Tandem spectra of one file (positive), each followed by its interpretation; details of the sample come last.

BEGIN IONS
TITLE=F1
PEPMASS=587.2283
587.228 999 precursor
483.217 170
511.213 166 C33H27N4O2+ (C2H4O3 lost)
527.208 99 C33H27N4O3+ (C2H4O2 lost)
455.223 76
543.239 65 C34H31N4O3+ (CO2 lost)
500.220 40 C34H30NO3+ (CHN3O2 lost)
121.101 35 C9H13+
567.417 33
135.118 29
147.081 22 C10H11O+
133.101 18 C10H13+
105.070 18 C8H9+
487.215 16
93.070 12 C7H9+
173.133 11 C13H17+
161.097 9 C11H13O+
197.132 8 C15H17+
171.117 7
81.070 6
END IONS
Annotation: Best ion formula, uncertain: C35H31N4O5+. This scan alone may not settle the call. RT 17.1 min.
Ranked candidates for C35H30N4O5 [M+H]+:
27% C=CC1=C(C)c2cc3[nH]c(c(C=CC(=O)O)c3C)c3c4nc(cc5[nH]c(cc1n2)c(C)c5C=C)C(C)=C4C(=O)C3C(=O)OC
73% not listed

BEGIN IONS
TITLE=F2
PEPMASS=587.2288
587.227 999 precursor
121.101 189 C9H13+
135.117 148 C10H15+
511.212 142 C23H36NaO11+ (C2H4O3 lost)
483.217 136 C22H36NaO10+ (C3H4O4 lost)
567.417 119
145.101 100 C11H13+
529.220 81
527.207 80 C23H36NaO12+ (C2H4O2 lost)
105.070 79 C8H9+
455.222 76 C21H36NaO9+ (C4H4O5 lost)
157.101 59 C12H13+
93.069 56 C7H9+
133.101 54 C10H13+
175.148 52 C13H19+
171.117 43 C13H15+
81.069 39 C6H9+
185.132 32 C14H17+
213.126 32 C15H17O+
159.118 29
199.112 23 C14H15O+
END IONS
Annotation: Best ion formula, uncertain: C25H40NaO14+. This scan alone may not settle the call. RT 16.8 min.

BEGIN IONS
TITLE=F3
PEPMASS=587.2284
587.227 999 precursor
511.212 185 C23H36NaO11+ (C2H4O3 lost)
483.217 182 C22H36NaO10+ (C3H4O4 lost)
121.101 148 C9H13+
567.417 125
135.116 110 C10H15+
527.207 91 C23H36NaO12+ (C2H4O2 lost)
147.080 83 C10H11O+
455.222 79 C21H36NaO9+ (C4H4O5 lost)
107.085 62 C8H11+
543.238 60 C24H40NaO12+ (CO2 lost)
93.070 60 C7H9+
133.100 59 C10H13+
157.101 47 C12H13+
500.218 43
171.116 42 C13H15+
159.117 40 C12H15+
529.225 39
175.148 37 C13H19+
197.132 35 C15H17+
187.148 27 C14H19+
209.132 24 C16H17+
213.125 20 C13H18NaO+
END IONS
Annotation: Best ion formula, uncertain: C25H40NaO14+. This scan alone may not settle the call. RT 16.9 min.

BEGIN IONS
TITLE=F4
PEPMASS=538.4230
104.107 999 C5H14NO+
538.421 617 precursor
184.073 465
86.096 201 C5H12N+
124.999 174 C2H6O4P+
283.264 41 C18H35O2+
END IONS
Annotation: C28H61NO6P+; most likely C28H60NO6P as [M+H]+. No structure assigned. Class: Glycerophospholipids. RT 15.9 min.

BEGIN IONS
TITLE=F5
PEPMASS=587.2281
587.228 999 precursor
511.213 174 C33H27N4O2+ (C2H4O3 lost)
483.217 173
455.223 80
527.208 76 C33H27N4O3+ (C2H4O2 lost)
543.238 65 C34H31N4O3+ (CO2 lost)
500.220 44 C34H30NO3+ (CHN3O2 lost)
567.418 39
121.101 38 C9H13+
147.081 30 C10H11O+
135.117 24 C10H15+
107.086 20 C8H11+
513.224 19
487.213 19 C31H27N4O2+ (C4H4O3 lost)
93.070 13 C7H9+
157.101 13 C12H13+
161.096 12 C11H13O+
171.117 12 C13H15+
175.148 10 C13H19+
225.128 9
197.132 8 C15H17+
209.132 6
END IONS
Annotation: Best ion formula, uncertain: C35H31N4O5+. This scan alone may not settle the call. RT 17.0 min.
Ranked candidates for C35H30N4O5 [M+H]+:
27% C=CC1=C(C)c2cc3[nH]c(c(C=CC(=O)O)c3C)c3c4nc(cc5[nH]c(cc1n2)c(C)c5C=C)C(C)=C4C(=O)C3C(=O)OC
73% not listed

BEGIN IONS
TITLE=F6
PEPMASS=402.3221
136.061 999 C5H6N5+
171.137 720
402.322 599 precursor
END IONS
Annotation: C23H40N5O+; most likely C23H39N5O as [M+H]+. No structure assigned. RT 16.0 min.
Ranked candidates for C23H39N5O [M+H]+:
21% CCCCCCCCCCCCCCCCCC(=O)Nc1ncnc2nc[nH]c12 (in silico)
79% not listed

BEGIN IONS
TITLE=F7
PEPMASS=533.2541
533.253 999 precursor
515.244 521 C33H31N4O2+ (H2O lost)
500.221 102 C32H28N4O2+•
236.149 23
END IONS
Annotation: C33H33N4O3+; most likely C33H32N4O3 as [M+H]+. No structure assigned. Class: Tetrapyrroles and derivatives. This scan alone may not settle the call. RT 16.8 min.

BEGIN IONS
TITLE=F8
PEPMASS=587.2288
587.228 999 precursor
483.216 184
121.101 149 C9H13+
511.213 142 C23H36NaO11+ (C2H4O3 lost)
567.418 129
135.117 117 C10H15+
145.101 81 C11H13+
527.207 77 C23H36NaO12+ (C2H4O2 lost)
529.222 69 C23H38NaO12+ (C2H2O2 lost)
543.239 65 C24H40NaO12+ (CO2 lost)
455.223 64 C21H36NaO9+ (C4H4O5 lost)
105.070 61 C8H9+
481.201 57 C22H34NaO10+ (C3H6O4 lost)
157.101 51 C12H13+
500.217 44
173.133 43 C13H17+
171.116 42 C13H15+
93.070 42 C7H9+
159.117 32 C12H15+
209.132 27 C16H17+
197.131 27
81.070 24 C6H9+
187.147 24 C14H19+
225.127 19 C16H17O+
END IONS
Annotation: Best ion formula, uncertain: C25H40NaO14+. This scan alone may not settle the call. RT 16.8 min.

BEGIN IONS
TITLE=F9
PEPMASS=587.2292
587.227 999 precursor
121.101 199 C9H13+
567.418 181
483.218 175
511.213 164 C33H27N4O2+ (C2H4O3 lost)
135.117 143 C10H15+
119.085 130 C9H11+
147.080 98 C10H11O+
145.102 91 C11H13+
527.208 88 C33H27N4O3+ (C2H4O2 lost)
133.101 83 C10H13+
107.086 73 C8H11+
455.223 73
105.070 70 C8H9+
543.238 68 C34H31N4O3+ (CO2 lost)
157.101 65 C12H13+
93.070 55 C7H9+
109.101 53 C8H13+
175.148 52 C13H19+
161.095 51 C11H13O+
171.116 49 C13H15+
173.132 45 C13H17+
131.085 42 C10H11+
197.132 40 C15H17+
159.081 36 C11H11O+
213.126 35 C15H17O+
500.218 34
187.147 32 C14H19+
END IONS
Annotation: Best ion formula, uncertain: C35H31N4O5+. This scan alone may not settle the call. RT 16.9 min.
Ranked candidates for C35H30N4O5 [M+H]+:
20% C=CC1=C(C)c2cc3[nH]c(c(C=CC(=O)O)c3C)c3c4nc(cc5[nH]c(cc1n2)c(C)c5C=C)C(C)=C4C(=O)C3C(=O)OC
80% not listed

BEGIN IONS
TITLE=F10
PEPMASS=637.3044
637.303 999 precursor
337.023 675 C11H15O8P2+
393.086 500 C15H23O8P2+
581.241 254 C29H43O8P2+ (C4H8 lost)
147.116 204 C11H15+
184.073 168
525.179 168 C25H35O8P2+ (C8H16 lost)
239.046 103 C11H12O4P+
469.118 73 C21H27O8P2+ (C12H24 lost)
83.049 60 C5H7O+
163.015 41 C5H8O4P+
END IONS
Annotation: Tentatively CC(C)(C)c1ccc(OP2(=O)OCC3(CO2)COP(=O)(Oc2ccc(C(C)(C)C)cc2C(C)(C)C)OC3)c(C(C)(C)C)c1 (C33H50O8P2, [M+H]+). RT 16.4 min.
Ranked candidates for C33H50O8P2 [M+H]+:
63% CC(C)(C)c1ccc(OP2(=O)OCC3(CO2)COP(=O)(Oc2ccc(C(C)(C)C)cc2C(C)(C)C)OC3)c(C(C)(C)C)c1
37% not listed

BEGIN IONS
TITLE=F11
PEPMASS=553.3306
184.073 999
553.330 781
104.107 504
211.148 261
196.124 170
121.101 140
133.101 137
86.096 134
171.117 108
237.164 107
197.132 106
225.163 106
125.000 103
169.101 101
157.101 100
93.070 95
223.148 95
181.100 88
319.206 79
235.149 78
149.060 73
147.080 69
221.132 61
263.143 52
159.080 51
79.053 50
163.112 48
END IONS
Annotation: Low-mass fragments fit 171.117 C13H15+, 169.101 C13H13+, 157.101 C12H13+, 133.101 C10H13+, 121.101 C9H13+, 104.107 C5H14NO+, 93.070 C7H9+, 86.096 C5H12N+, 79.053 C6H7+. Commonly read as 104.107 (choline), though other structures fit. RT 16.0 min.

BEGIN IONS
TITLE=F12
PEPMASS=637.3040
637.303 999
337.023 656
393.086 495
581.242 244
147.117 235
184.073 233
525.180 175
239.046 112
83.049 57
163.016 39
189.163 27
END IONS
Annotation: Formula candidates: C27H50NaO15+, score 0.36. Mass differences fit C4H8 to 581.242. Low-mass fragments fit 147.117 C11H15+. RT 16.3 min.

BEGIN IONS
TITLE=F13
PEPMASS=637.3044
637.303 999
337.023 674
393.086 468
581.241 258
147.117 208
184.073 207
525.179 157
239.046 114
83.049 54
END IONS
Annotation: Mass differences fit C4H8 to 581.241. Low-mass fragments fit 147.117 C11H15+, 83.049 C5H7O+. RT 16.4 min.

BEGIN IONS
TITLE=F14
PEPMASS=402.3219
136.061 999 C5H6N5+
171.137 434
402.322 410 precursor
END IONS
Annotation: C23H40N5O+; most likely C23H39N5O as [M+H]+. No structure assigned. This scan alone may not settle the call. RT 16.0 min.
Ranked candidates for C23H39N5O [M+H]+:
17% CCCCCCCCCCCCCCCCCC(=O)Nc1ncnc2nc[nH]c12 (in silico)
83% not listed

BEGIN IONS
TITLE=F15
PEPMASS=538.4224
104.107 999 C5H14NO+
538.421 496 precursor
184.073 463
124.999 225 C2H6O4P+
86.096 215 C5H12N+
END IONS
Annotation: C28H61NO6P+; most likely C28H60NO6P as [M+H]+. No structure assigned. Class: Glycerophospholipids. RT 16.2 min.

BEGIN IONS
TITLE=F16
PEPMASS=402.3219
136.061 999 C5H6N5+
402.322 428 precursor
171.138 273
END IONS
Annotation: C23H40N5O+; most likely C23H39N5O as [M+H]+. No structure assigned. This scan alone may not settle the call. RT 16.1 min.
Ranked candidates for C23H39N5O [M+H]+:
17% CCCCCCCCCCCCCCCCCC(=O)Nc1ncnc2nc[nH]c12 (in silico)
83% not listed

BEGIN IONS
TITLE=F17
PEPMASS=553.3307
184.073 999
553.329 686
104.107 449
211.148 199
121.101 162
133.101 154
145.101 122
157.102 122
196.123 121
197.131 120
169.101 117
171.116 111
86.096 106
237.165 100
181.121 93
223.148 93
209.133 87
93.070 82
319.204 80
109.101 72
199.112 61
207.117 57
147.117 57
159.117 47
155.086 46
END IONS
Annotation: Low-mass fragments fit 171.116 C13H15+, 169.101 C13H13+, 157.102 C12H13+, 147.117 C11H15+, 145.101 C11H13+, 133.101 C10H13+, 121.101 C9H13+, 109.101 C8H13+, 104.107 C5H14NO+, 93.070 C7H9+, 86.096 C5H12N+. Commonly read as 104.107 (choline), though other structures fit. RT 16.0 min.

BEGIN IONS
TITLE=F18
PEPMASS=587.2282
587.228 999 precursor
483.217 177
511.214 160 C33H27N4O2+ (C2H4O3 lost)
527.208 91 C33H27N4O3+ (C2H4O2 lost)
455.223 82
543.239 63 C34H31N4O3+ (CO2 lost)
500.222 43 C34H30NO3+ (CHN3O2 lost)
567.420 34
121.101 32 C9H13+
135.117 23 C10H15+
487.214 20
147.080 17 C10H11O+
133.101 17 C10H13+
105.070 16 C8H9+
157.101 14 C12H13+
93.070 11 C7H9+
175.149 10 C13H19+
197.132 8 C15H17+
169.101 6
213.127 6
81.071 6
END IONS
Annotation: Best ion formula, uncertain: C35H31N4O5+. This scan alone may not settle the call. RT 17.1 min.
Ranked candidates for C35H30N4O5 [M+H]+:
27% C=CC1=C(C)c2cc3[nH]c(c(C=CC(=O)O)c3C)c3c4nc(cc5[nH]c(cc1n2)c(C)c5C=C)C(C)=C4C(=O)C3C(=O)OC
73% not listed

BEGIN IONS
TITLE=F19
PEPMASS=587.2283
587.227 999 precursor
483.217 155 C22H36NaO10+ (C3H4O4 lost)
511.212 139 C23H36NaO11+ (C2H4O3 lost)
527.205 90
455.221 69
543.238 53 C24H40NaO12+ (CO2 lost)
END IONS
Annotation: Best ion formula, uncertain: C25H40NaO14+. This scan alone may not settle the call. RT 17.3 min.

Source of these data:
Organism: Orbicella faveolata
MS platform: impact II
Preparation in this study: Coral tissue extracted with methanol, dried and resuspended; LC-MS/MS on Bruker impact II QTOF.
Time: Fall
Setting: ECA
Health: healthy (SCTLD absent)
Material: coral tissue extract
Project: Orbicella faveolata Coral Study (NSU Summer and Fall samples)
